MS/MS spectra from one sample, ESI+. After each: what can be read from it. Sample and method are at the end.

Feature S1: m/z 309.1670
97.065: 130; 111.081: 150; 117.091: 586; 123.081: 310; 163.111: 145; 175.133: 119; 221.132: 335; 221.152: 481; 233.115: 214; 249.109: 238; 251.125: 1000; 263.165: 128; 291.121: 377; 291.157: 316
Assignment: Mass differences fit H2O to 291.157, C6H10O4 to 163.111. Low-mass fragments fit 117.091 C6H13O2+, 111.081 C7H11O+, 97.065 C6H9O+. Tentative formulas, best first: C15H26NaO5+ 0.14. RT 5.5 min.

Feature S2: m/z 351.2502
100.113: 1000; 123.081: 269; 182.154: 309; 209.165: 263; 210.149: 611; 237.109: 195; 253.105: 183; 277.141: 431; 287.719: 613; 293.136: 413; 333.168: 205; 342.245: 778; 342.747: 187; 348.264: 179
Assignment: Low-mass fragments fit 100.113 C6H14N+. RT 5.4 min.

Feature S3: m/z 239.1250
97.065: 152 C6H9O+; 101.060: 81 C5H9O2+; 113.060: 77 C6H9O2+; 121.101: 291; 123.044: 106 C7H7O2+; 123.081: 1000; 126.091: 199; 137.096: 81; 163.112: 169 C11H15O+ (loss of H5NaO3); 165.089: 375 C8H14NaO2+ (loss of C3H6O2); 179.107: 74 C11H15O2+ (loss of H5NaO2); 181.086: 96; 181.122: 82; 239.126: 348 precursor
Assignment: Ion C11H20NaO4+, likely [M+Na]+ of C11H20O4; structure open. A better scan would help confirm this. Confidence 0.83. RT 5.4 min.

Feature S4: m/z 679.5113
100.112: 338 C6H14N+; 128.071: 44 C6H10NO2+; 139.087: 43 C7H11N2O+; 182.154: 111 C11H20NO+; 209.165: 317 C12H21N2O+; 210.149: 377 C12H20NO2+; 226.191: 59 C12H24N3O+; 228.159: 43 C12H22NO3+; 326.280: 66; 336.228: 69; 435.332: 52; 452.360: 57 C24H46N5O3+; 661.501: 152 C36H65N6O5+ (loss of H2O); 679.511: 1000 precursor
Assignment: Tentatively O=C1CCCCC(=O)NCCCCCCNC(=O)CCCCC(=O)NCCCCCCNC(=O)CCCCC(=O)NCCCCCCN1 or a related isomer (C36H66N6O6, [M+H]+). Likely class: Lactams. Confidence 0.51. RT 5.4 min.
Candidates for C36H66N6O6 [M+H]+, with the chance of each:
  0.35 O=C1CCCCC(=O)NCCCCCCNC(=O)CCCCC(=O)NCCCCCCNC(=O)CCCCC(=O)NCCCCCCN1
  0.65 something else

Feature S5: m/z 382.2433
95.086: 330 C7H11+; 97.065: 1000 C6H9O+; 99.044: 313 C5H7O2+; 99.081: 109 C6H11O+; 101.060: 412 C5H9O2+; 109.101: 105 C8H13+; 113.060: 123 C6H9O2+; 115.076: 198 C6H11O2+; 121.102: 146; 123.081: 779; 125.060: 180 C7H9O2+; 131.070: 124 C6H11O3+; 137.096: 120; 141.091: 289 C8H13O2+
Assignment: Ion C17H36NO8+, likely [M+NH4]+ of C17H32O8; structure open. Confidence 0.77. RT 5.6 min.

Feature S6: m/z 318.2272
95.086: 479 C7H11+; 97.065: 1000 C6H9O+; 99.044: 294 C5H7O2+; 101.060: 451 C5H9O2+; 109.101: 312 C8H13+; 111.044: 282 C6H7O2+; 111.081: 232 C7H11O+; 115.076: 353 C6H11O2+; 123.081: 537; 137.096: 417; 155.106: 243 C9H15O2+; 169.086: 256 C9H13O3+; 265.145: 243; 283.154: 350
Assignment: Ion C16H32NO5+, likely [M+NH4]+ of C16H28O5; structure open. A better scan would help confirm this. Confidence 0.82. RT 5.6 min.

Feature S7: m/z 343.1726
97.065: 139 C6H9O+; 111.081: 81 C7H11O+; 115.076: 75 C6H11O2+; 123.042: 477 C5H8NaO2+; 123.081: 126; 137.058: 65 C6H10NaO2+; 138.065: 83; 139.075: 74 C8H11O2+; 181.084: 214 C8H14NaO3+; 183.063: 202 C7H12NaO4+; 197.079: 96 C8H14NaO4+; 211.095: 99 C9H16NaO4+; 255.120: 1000 C11H20NaO5+ (loss of C4H8O2); 343.174: 859 precursor
Assignment: Ion formula probably C15H28NaO7+. Confidence 0.59. RT 5.5 min.

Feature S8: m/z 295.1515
90.977: 150; 97.065: 112 C6H9O+; 99.045: 127 C5H7O2+; 123.042: 336 C5H8NaO2+; 123.081: 286; 139.075: 70 C8H11O2+; 159.117: 76 C12H15+; 181.083: 257 C8H14NaO3+; 221.115: 70 C11H18NaO3+ (loss of C3H6O2); 235.131: 95 C12H20NaO3+ (loss of C2H4O2); 237.110: 83 C11H18NaO4+ (loss of C3H6O); 237.146: 97 C12H22NaO3+ (loss of C2H2O2); 277.141: 100 C14H22NaO4+ (loss of H2O); 295.152: 1000 precursor
Assignment: Ion formula probably C14H24NaO5+. A better scan would help confirm this. Confidence 0.72. RT 5.5 min.

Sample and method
Source given for the study: environmental samples
Instrument: Q Exactive
Sample metadata: method: positive mode
Data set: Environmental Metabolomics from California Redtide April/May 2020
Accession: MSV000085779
